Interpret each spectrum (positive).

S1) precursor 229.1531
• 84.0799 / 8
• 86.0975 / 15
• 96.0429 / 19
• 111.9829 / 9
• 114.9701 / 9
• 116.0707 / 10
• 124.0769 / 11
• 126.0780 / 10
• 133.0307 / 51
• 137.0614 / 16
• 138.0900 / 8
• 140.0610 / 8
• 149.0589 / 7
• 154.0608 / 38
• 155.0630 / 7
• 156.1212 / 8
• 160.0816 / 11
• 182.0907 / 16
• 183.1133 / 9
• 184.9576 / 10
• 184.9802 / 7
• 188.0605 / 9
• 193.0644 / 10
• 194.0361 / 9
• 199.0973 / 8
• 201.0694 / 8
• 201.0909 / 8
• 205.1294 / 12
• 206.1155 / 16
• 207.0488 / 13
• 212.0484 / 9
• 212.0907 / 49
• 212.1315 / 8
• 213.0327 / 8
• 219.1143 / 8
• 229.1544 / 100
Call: Tentative composition C11H21N2O3+. A better scan would help confirm this. Eluted at 1.5 min.

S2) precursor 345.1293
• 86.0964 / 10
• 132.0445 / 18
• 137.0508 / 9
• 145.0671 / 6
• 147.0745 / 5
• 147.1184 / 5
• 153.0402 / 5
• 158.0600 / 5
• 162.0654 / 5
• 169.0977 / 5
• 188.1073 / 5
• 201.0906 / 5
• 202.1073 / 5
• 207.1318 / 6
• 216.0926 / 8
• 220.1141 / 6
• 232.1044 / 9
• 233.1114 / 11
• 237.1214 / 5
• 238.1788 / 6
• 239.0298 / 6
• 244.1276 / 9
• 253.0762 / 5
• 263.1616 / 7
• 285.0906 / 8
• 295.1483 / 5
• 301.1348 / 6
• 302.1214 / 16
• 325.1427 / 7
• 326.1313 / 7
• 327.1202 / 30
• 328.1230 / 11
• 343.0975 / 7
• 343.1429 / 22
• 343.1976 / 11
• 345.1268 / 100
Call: Losses from the precursor: C6H8O6 to 169.0977. By mass alone: 86.0964 C5H12N+. Possible markers: 86.0964 (leucine or isoleucine immonium). Eluted at 1.5 min.

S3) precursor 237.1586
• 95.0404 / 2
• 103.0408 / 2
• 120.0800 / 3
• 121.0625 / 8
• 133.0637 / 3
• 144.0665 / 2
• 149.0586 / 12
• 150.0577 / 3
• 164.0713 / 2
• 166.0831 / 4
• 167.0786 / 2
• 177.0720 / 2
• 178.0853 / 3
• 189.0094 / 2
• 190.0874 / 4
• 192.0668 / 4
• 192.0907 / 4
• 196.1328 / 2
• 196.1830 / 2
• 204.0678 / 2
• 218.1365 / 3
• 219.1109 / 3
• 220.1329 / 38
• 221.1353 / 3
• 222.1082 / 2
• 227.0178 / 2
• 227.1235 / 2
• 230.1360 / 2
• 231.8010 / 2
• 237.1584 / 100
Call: Tentatively N-(4-aminobutyl)-3-(2-hydroxyphenyl)propanamide, NCCCCNC(=O)CCc1ccccc1O (C13H20N2O2, [M+H]+). A better scan would help confirm this. (p = 0.57). Eluted at 1.5 min.
Peak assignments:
  237.1584 = precursor
  220.1329 = C13H18NO2+ loss of NH3
  196.1328 = C11H18NO2+ loss of C2H3N
  178.0853 = C10H12NO2+ loss of C3H9N
  149.0586 = C9H9O2+ loss of C4H12N2
  133.0637 = C9H9O+ loss of C4H12N2O
  120.0800 = C8H10N+ loss of C5H11NO2
Candidates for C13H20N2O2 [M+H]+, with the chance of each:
  N-(4-aminobutyl)-3-(2-hydroxyphenyl)propanamide, NCCCCNC(=O)CCc1ccccc1O: 57%
  N-(4-aminobutyl)-3-(4-hydroxyphenyl)propanimidic acid, NCCCCNC(=O)CCc1ccc(O)cc1: 4%
  something else: 39%

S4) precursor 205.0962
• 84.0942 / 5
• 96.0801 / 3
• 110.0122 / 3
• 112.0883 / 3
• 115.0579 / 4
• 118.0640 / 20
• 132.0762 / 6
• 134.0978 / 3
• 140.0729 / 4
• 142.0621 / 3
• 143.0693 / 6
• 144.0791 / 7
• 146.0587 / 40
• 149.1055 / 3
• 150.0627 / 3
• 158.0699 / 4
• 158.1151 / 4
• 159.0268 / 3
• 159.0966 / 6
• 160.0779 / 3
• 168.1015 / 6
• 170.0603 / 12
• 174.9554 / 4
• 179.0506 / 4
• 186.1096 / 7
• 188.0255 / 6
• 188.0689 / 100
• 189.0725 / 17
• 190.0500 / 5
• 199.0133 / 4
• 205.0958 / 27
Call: Likely Tryptophan, NC(Cc1c[nH]c2ccccc12)C(=O)O (C11H12N2O2, [M+H]+). Class: Indoles and derivatives. (p = 0.88). Eluted at 1.5 min.
Peak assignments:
  205.0958 = precursor
  188.0689 = C11H10NO2+ loss of NH3
  146.0587 = C9H8NO+ loss of C2H5NO
  144.0791 = C10H10N+ loss of CH3NO2
  118.0640 = C8H8N+ (piece *c1c[nH]c2ccccc12)
Candidates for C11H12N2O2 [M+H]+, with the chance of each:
  Tryptophan, NC(Cc1c[nH]c2ccccc12)C(=O)O: 88%
  something else: 12%

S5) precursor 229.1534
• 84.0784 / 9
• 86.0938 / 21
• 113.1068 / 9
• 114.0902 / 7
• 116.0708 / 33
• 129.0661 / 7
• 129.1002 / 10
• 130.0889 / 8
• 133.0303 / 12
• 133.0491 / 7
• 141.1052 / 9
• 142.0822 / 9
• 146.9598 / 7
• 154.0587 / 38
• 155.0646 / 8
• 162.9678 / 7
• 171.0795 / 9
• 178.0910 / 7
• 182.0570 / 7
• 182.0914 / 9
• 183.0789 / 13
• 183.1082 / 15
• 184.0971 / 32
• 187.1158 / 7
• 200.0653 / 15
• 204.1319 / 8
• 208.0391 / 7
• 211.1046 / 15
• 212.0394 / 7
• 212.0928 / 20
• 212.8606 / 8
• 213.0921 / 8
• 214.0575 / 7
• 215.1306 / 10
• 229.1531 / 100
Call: The ion is C11H21N2O3+. A better scan would help confirm this. Eluted at 1.5 min.

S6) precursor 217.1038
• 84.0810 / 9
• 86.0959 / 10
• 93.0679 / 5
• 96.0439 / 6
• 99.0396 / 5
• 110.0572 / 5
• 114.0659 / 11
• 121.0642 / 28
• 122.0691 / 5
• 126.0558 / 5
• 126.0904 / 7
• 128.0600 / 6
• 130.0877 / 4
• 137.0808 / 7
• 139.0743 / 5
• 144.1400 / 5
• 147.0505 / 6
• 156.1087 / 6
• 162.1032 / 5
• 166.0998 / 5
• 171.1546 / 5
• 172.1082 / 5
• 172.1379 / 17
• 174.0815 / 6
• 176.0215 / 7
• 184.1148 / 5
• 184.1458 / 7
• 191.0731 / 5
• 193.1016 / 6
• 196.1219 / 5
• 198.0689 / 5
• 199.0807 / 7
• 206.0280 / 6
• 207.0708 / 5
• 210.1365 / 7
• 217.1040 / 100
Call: By mass alone: 96.0439 C5H6NO+, 86.0959 C5H12N+. Possible markers: 86.0959 (leucine or isoleucine immonium). Eluted at 1.5 min.

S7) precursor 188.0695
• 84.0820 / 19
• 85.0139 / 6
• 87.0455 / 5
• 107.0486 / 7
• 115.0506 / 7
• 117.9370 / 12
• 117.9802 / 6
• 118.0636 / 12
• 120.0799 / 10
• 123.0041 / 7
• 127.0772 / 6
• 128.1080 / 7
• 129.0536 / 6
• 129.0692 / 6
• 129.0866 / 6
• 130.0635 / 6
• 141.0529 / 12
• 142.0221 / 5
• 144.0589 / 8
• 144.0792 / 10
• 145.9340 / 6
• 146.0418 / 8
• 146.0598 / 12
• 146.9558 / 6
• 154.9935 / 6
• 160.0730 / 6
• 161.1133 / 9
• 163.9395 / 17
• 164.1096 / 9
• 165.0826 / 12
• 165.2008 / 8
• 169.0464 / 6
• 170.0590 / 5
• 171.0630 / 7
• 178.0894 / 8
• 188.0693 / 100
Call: The ion is C11H10NO2+. A better scan would help confirm this. Eluted at 1.5 min.

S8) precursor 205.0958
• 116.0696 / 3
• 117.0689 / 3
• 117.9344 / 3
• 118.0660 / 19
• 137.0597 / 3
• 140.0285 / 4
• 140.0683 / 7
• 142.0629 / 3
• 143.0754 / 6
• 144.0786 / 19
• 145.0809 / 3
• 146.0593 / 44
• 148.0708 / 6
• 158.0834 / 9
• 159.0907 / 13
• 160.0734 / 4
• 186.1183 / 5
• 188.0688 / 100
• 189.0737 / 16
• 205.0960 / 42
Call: Likely Tryptophan, NC(Cc1c[nH]c2ccccc12)C(=O)O (C11H12N2O2, [M+H]+). Class: Indoles and derivatives. A better scan would help confirm this. (p = 0.87). Eluted at 1.5 min.
Peak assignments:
  205.0960 = precursor
  188.0688 = C11H10NO2+ loss of NH3
  159.0907 = C10H11N2+ tryptophan immonium
  146.0593 = C9H8NO+ loss of C2H5NO
Candidates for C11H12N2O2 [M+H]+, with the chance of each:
  Tryptophan, NC(Cc1c[nH]c2ccccc12)C(=O)O: 87%
  something else: 13%

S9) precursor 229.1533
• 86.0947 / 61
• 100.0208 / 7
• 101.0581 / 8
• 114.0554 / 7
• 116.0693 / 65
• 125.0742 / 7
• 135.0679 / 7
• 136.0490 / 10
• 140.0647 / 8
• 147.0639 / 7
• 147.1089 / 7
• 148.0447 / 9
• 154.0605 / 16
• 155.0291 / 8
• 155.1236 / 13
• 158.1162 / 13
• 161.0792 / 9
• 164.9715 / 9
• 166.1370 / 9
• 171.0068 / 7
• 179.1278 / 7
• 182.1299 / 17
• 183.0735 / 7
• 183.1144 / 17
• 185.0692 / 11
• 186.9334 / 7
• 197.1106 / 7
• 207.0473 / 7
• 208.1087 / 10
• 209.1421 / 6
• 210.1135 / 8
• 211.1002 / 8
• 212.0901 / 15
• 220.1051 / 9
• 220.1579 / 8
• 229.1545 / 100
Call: The ion is C11H21N2O3+. A better scan would help confirm this. Eluted at 1.5 min.

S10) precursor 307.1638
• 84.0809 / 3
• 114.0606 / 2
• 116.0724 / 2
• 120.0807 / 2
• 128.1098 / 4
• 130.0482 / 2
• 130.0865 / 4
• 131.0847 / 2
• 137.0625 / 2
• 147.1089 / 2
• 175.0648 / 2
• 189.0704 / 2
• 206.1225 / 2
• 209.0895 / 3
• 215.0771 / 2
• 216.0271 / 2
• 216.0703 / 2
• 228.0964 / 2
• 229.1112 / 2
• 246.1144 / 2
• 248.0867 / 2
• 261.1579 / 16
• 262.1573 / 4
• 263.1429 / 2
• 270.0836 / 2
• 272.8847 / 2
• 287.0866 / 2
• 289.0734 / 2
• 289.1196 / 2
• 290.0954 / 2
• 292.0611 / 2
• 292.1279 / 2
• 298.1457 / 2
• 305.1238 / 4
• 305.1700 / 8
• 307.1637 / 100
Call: Losses from the precursor: CH2O2 to 261.1579. By mass alone: 131.0847 C10H11+, 120.0807 C8H10N+, 84.0809 C5H10N+. Possible markers: 84.0809 (lysine or pipecolate immonium). Eluted at 1.5 min.

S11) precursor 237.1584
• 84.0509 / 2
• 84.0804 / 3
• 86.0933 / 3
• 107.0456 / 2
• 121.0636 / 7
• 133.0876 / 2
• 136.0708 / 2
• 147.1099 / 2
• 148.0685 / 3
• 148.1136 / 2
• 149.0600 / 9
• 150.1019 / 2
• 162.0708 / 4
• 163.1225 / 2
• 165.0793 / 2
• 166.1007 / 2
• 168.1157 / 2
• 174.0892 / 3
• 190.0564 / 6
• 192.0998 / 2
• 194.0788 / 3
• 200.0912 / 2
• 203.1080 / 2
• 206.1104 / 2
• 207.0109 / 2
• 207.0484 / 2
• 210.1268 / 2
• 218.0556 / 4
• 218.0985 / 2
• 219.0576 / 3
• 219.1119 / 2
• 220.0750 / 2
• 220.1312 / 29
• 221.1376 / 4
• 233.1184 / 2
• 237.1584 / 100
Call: Tentative composition C13H21N2O2+. (p = 0.59). Eluted at 1.5 min.
Peak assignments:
  237.1584 = precursor
  220.1312 = C13H18NO2+ loss of NH3
  163.1225 = C10H15N2+ loss of C3H6O2
  121.0636 = C8H9O+ loss of C5H12N2O
  84.0804 = C5H10N+ loss of C8H11NO2

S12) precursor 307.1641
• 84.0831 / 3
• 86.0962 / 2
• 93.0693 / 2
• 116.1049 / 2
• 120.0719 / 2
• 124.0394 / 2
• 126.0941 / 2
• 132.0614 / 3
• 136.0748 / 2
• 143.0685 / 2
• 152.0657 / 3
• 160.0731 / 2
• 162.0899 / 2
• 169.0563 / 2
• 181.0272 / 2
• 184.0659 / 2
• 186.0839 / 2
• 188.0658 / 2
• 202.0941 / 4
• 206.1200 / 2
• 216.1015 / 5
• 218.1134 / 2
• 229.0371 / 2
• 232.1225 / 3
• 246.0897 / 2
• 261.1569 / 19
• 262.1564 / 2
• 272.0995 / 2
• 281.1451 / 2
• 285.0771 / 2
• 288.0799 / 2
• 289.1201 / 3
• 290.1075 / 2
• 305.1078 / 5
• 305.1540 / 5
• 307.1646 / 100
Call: Tentative composition C16H23N2O4+. Eluted at 1.5 min.

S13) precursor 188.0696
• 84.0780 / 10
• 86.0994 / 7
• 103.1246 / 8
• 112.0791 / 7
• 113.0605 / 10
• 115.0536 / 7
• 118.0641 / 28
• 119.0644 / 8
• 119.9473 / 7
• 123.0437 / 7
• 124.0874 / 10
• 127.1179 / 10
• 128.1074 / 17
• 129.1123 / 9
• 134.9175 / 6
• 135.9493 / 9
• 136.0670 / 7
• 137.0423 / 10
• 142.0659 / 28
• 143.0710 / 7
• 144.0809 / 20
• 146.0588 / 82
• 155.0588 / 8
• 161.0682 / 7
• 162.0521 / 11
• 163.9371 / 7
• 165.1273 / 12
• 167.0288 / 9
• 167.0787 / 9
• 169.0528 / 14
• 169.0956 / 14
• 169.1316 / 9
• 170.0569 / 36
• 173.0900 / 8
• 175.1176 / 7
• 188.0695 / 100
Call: The ion is C11H10NO2+. Eluted at 1.5 min.

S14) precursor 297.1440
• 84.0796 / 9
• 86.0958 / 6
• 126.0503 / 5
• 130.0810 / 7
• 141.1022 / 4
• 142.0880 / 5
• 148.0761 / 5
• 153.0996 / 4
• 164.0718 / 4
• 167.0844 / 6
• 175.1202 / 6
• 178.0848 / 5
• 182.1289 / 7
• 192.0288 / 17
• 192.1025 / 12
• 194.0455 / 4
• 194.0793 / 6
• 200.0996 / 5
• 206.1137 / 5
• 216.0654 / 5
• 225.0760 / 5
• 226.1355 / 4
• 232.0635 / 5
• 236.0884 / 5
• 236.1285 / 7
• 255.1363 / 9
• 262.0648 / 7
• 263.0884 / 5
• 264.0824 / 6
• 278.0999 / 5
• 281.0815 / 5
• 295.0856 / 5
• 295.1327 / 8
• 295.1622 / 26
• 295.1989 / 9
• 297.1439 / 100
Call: The ion is C14H21N2O5+. A better scan would help confirm this. Eluted at 1.6 min.

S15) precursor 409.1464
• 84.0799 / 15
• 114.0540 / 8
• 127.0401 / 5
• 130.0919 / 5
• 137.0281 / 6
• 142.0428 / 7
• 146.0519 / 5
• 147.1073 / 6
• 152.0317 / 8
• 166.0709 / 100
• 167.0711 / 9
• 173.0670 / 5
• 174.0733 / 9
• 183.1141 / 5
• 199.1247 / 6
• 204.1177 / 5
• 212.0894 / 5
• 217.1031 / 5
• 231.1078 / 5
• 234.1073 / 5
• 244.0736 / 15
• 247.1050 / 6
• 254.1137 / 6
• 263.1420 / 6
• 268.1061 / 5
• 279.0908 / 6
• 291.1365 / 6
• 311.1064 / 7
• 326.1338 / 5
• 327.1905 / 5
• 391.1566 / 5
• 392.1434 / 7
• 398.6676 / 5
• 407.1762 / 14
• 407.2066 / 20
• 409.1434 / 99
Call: By mass alone: 114.0540 C5H8NO2+, 84.0799 C5H10N+. Eluted at 1.6 min.

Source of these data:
Species: Mus musculus
Acquired on: maXis
Material: feces
Treatment: saline, Streptococcus
Title: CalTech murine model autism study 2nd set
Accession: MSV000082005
